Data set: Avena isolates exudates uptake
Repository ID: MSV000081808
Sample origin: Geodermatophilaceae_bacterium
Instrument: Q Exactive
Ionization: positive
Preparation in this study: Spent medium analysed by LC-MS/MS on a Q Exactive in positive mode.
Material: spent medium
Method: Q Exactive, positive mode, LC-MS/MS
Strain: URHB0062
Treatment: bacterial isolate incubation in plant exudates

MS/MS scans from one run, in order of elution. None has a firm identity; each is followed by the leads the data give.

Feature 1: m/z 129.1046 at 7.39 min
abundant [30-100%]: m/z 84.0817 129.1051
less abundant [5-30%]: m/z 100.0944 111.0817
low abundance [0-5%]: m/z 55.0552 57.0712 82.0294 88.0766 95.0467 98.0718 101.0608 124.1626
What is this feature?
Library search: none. No confident formula. Low-mass fragments fit 88.0766 C4H10NO+, 84.0817 C5H10N+. Often a marker: 84.0817 (lysine or pipecolate immonium); isomers are possible.

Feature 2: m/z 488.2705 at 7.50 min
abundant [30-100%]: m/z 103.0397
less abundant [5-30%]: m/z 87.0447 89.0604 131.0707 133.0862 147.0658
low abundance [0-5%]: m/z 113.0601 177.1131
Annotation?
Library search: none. No confident formula. Low-mass fragments fit 103.0397 C4H7O3+, 89.0604 C4H9O2+, 87.0447 C4H7O2+. Often a marker: 89.0604 (polyethylene glycol unit); isomers are possible.

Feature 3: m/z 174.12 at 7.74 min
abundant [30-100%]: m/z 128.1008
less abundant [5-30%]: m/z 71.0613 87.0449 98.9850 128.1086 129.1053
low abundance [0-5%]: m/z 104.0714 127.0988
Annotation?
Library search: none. No confident formula.

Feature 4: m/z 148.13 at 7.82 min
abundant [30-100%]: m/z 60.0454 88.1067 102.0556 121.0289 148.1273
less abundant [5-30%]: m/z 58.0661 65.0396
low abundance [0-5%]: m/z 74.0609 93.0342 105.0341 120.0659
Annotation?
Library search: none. No confident formula.

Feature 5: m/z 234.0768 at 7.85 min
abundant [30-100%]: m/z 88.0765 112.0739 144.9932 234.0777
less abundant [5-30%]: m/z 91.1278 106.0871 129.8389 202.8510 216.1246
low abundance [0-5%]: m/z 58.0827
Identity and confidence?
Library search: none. No confident formula.

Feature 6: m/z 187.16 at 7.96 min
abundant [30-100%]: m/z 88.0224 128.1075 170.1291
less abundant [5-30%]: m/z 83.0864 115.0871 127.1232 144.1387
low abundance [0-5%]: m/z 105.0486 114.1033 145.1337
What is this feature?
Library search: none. No confident formula.

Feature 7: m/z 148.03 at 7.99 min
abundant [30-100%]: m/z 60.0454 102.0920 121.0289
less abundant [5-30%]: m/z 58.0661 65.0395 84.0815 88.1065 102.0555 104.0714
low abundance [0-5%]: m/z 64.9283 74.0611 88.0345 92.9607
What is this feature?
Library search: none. No confident formula. Low-mass fragments fit 102.0555 C4H8NO2+, 60.0454 C2H6NO+.

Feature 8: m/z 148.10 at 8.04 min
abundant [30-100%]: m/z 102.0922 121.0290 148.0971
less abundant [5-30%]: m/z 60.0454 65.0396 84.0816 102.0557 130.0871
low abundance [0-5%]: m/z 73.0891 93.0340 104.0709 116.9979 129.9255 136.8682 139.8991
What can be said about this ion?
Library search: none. No confident formula.

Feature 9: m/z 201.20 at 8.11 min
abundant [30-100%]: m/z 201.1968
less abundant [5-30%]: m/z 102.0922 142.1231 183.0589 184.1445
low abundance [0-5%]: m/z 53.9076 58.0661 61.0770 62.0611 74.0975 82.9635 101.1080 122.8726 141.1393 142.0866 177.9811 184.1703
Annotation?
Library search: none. No confident formula.

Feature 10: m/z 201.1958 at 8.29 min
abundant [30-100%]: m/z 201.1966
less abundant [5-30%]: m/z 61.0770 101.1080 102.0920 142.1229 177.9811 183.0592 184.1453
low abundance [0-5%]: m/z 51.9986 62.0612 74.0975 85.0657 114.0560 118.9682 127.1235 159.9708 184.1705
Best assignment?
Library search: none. No confident formula. Low-mass fragments fit 127.1235 C7H15N2+, 101.1080 C5H13N2+, 85.0657 C5H9O+, 74.0975 C4H12N+, 62.0612 C2H8NO+, 61.0770 C2H9N2+.

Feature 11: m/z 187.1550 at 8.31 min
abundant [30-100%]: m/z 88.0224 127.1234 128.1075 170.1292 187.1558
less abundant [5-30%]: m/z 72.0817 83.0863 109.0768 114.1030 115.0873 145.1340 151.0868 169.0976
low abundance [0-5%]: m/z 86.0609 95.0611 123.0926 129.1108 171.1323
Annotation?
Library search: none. No confident formula. Low-mass fragments fit 127.1234 C7H15N2+, 115.0873 C5H11N2O+, 72.0817 C4H10N+.

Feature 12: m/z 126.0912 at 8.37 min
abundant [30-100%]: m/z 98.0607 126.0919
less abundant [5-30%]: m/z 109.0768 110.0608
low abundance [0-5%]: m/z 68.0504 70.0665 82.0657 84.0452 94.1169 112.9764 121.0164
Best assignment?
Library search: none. No confident formula. Low-mass fragments fit 84.0452 C4H6NO+, 82.0657 C5H8N+, 70.0665 C4H8N+, 68.0504 C4H6N+.

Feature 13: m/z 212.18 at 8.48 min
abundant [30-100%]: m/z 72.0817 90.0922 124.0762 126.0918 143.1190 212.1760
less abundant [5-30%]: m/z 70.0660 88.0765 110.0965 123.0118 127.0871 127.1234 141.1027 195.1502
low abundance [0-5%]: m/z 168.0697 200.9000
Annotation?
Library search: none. No confident formula.

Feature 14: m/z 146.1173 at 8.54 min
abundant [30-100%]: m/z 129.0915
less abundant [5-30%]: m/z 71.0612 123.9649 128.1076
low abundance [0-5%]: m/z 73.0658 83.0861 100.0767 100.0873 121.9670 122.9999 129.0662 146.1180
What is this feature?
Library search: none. No confident formula. Low-mass fragments fit 71.0612 C3H7N2+.

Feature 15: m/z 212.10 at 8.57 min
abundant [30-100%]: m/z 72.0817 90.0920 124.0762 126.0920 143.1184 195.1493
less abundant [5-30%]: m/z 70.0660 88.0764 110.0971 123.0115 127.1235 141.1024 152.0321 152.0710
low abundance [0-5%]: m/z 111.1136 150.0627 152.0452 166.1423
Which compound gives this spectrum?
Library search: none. No confident formula. Low-mass fragments fit 90.0920 C4H12NO+, 88.0764 C4H10NO+, 72.0817 C4H10N+, 70.0660 C4H8N+. Often a marker: 70.0660 (proline immonium); isomers are possible.
